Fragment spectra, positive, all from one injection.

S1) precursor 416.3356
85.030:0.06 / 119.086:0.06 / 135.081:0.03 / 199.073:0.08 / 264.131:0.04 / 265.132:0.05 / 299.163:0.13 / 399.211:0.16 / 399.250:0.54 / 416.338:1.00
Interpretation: Best ion formula, uncertain: C23H46NO5+. Observed at 73 s.

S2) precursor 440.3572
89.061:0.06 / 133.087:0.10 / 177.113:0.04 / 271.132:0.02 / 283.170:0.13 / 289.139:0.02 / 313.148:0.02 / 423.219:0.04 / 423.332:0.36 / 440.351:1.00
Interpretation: Mass differences fit NH3 to 423.332. Low-mass fragments fit 133.087 C6H13O3+, 89.061 C4H9O2+. Possible markers: 133.087 (polyethylene glycol unit), 89.061 (polyethylene glycol unit). No confident formula. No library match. Observed at 71 s.

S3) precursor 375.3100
69.072:0.08 / 95.087:0.10 [C7H11+] / 135.114:0.08 / 247.244:0.36 [C18H31+] / 256.962:0.14 / 265.252:0.52 [C18H33O+] / 283.265:0.14 [C18H35O2+] / 314.986:0.28 / 339.290:0.84 [C21H39O3+] / 357.301:1.00 [C21H41O4+]
Interpretation: Tentatively the lipid MG 18:0;O (C21H42O5, [M+H]+). (p = 0.67). Observed at 78 s.

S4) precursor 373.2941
253.254:0.06 [C17H33O+] / 263.240:0.06 / 281.247:0.15 [C18H33O2+] / 355.286:1.00 [C21H39O4+] / 356.107:0.06
Interpretation: Tentatively the lipid MG 18:1;O (C21H40O5, [M+H]+). (p = 0.66). Observed at 85 s.

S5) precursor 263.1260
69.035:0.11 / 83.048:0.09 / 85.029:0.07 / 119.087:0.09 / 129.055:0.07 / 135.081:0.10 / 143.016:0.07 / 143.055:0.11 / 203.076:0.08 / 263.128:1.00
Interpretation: Best ion formula, uncertain: C15H19O4+. This scan alone may not settle the call. Observed at 70 s.

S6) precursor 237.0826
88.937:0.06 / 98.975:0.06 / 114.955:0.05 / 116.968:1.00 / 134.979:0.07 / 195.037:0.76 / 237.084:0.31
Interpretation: Probably not a sample metabolite as such: calcium adduct ion, CaC8H21O3S+. (p = 0.93). Observed at 72 s.

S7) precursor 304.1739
69.036:0.07 / 113.060:1.00 [C6H9O2+] / 135.081:0.04 [C9H11O+] / 287.149:0.13 [C14H23O6+] / 304.176:0.14 [precursor]
Interpretation: Tentatively C=C(C)C(=O)OCCOCCOCCOC(=O)C(=C)C or a related isomer (C14H22O6, [M+NH4]+). Likely class: Carboxylic acids and derivatives. (p = 0.52). Observed at 83 s.
Candidates for C14H22O6 [M+NH4]+, with the chance of each: C=C(C)C(=O)OCCOCCOCCOC(=O)C(=C)C, p=0.47; none of these, p=0.53

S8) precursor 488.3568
91.055:0.08 [C7H7+] / 133.087:0.16 / 195.039:0.06 / 240.081:0.09 / 277.210:0.14 / 359.195:0.06 / 359.212:0.24 / 391.341:0.28 [C22H47O5+] / 471.334:0.62 [C26H47O7+] / 488.360:1.00 [precursor]
Interpretation: Ion C26H50NO7+, likely [M+NH4]+ of C26H46O7; structure open. Likely class: Benzene and substituted derivatives. This scan alone may not settle the call. (p = 0.92). Observed at 79 s.
Candidates for C26H46O7 [M+NH4]+, with the chance of each: CC(C)(C)CC(C)(C)c1ccc(OCCOCCOCCOCCOCCOCCO)cc1, p=0.47; none of these, p=0.53

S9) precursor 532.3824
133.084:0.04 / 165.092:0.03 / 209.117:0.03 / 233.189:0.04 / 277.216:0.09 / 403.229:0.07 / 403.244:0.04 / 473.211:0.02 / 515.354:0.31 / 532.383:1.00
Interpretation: Composition C28H54NO8+; not identified further. This scan alone may not settle the call. Observed at 71 s.

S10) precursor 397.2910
107.086:0.13 [C8H11+] / 119.086:0.27 [C9H11+] / 133.065:0.15 [C9H9O+] / 135.081:0.34 [C9H11O+] / 149.095:0.05 [C8H14NaO+] / 171.118:0.05 [C13H15+] / 199.111:0.08 / 207.101:0.29 / 263.127:0.37 / 397.292:1.00 [precursor]
Interpretation: Composition C21H42NaO5+; not identified further. Likely class: Fatty Acyls. This ion alone may not settle the call. (p = 0.98). Observed at 78 s.

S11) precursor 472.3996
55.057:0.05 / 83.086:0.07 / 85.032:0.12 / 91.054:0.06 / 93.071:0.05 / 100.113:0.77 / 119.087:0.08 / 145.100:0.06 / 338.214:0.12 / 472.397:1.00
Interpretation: Tentative formulas, best first: C27H54NO5+, score 0.62. Under C27H54NO5+: main product ions: 119.087 C9H11+, 91.054 C7H7+, 83.086 C6H11+. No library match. Observed at 79 s.

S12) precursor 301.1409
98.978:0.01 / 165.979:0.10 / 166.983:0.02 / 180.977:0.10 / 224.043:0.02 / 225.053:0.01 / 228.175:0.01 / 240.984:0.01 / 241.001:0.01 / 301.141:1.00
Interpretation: Best ion formula, uncertain: C16H22NaO4+. Observed at 72 s.

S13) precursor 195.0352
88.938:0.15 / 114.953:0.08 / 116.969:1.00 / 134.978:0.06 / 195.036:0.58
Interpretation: Reads as inorganic or metal-containing ion. (p = 0.80). Observed at 75 s.

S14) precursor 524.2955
339.290:1.00 [C21H39O3+] / 352.288:0.07 [C21H38NO3+] / 419.254:0.10 [C21H40O6P+] / 506.286:0.11 [C24H45NO8P+] / 524.299:0.65 [precursor]
Interpretation: Tentatively the lipid LPS 18:1 (C24H46NO9P, [M+H]+). (p = 0.52). Observed at 73 s.

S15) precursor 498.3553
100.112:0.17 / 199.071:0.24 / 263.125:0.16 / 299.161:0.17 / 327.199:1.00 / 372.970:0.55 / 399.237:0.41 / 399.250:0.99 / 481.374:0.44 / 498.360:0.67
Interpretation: Low-mass fragments fit 100.112 C6H14N+. No confident formula. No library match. Observed at 79 s.

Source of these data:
Source: Mus musculus
This injection: method: QTOF positive mode; strain: BTBR; genotype: ob/+ heterozygote; time: 36 weeks of age; material: sciatic nerve; treatment: high-fat diet (54% kcal lard)
Title: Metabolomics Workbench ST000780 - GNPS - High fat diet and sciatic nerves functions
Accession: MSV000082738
